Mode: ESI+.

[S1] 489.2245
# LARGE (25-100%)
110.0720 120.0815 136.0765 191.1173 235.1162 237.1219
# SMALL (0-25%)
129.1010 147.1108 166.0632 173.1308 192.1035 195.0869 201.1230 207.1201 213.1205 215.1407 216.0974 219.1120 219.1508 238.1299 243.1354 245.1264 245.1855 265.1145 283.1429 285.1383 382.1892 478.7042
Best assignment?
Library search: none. No formula scored well. By mass alone: 136.0765 C8H10NO+. Elutes at 4.1 min.

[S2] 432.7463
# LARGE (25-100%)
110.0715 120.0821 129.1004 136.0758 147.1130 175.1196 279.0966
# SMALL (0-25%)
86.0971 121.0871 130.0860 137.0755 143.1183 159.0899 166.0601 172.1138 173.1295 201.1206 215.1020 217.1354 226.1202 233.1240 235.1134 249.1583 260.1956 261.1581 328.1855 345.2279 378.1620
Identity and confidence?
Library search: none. No formula scored well. By mass alone: 143.1183 C7H15N2O+, 86.0971 C5H12N+. Elutes at 4.1 min.

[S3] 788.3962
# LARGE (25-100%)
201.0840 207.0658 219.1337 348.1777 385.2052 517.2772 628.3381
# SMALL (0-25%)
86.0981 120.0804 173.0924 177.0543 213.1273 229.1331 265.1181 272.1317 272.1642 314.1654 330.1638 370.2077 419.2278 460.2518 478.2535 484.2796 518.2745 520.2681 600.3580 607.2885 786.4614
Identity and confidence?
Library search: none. No formula scored well. Elutes at 4.1 min.

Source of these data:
Source: Mus musculus
Acquired on: maXis
Study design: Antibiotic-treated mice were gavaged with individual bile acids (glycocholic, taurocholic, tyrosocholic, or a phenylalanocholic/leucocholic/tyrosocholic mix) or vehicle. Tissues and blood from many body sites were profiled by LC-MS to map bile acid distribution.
This injection: method: C18 reverse phase, ESI positive, maXis Impact HD; material: ileum; background: antibiotic treated (ampicillin, vancomycin, neomycin, metronidazole); extract: methanol-water (7:3); treatment: gavage of Glycocholic acid; health: healthy
Dataset: Antibiotic Mice All Tissue
Keywords: Antibiotics, Bile Acids, Mice tissue
